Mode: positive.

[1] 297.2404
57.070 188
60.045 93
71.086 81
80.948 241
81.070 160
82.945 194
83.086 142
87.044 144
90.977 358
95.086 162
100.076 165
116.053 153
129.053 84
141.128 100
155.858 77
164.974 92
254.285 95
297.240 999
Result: The ion is C16H34NaO3+. Another ion of the same compound would help confirm this. RT 6.2 min.

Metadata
Organism or sample type: Homo sapiens
Instrument: Q Exactive
Study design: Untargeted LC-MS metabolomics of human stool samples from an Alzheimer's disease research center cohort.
Material: stool
Study: U19 Stanford ADRC Samples
Keywords: metabolomics, stool samples
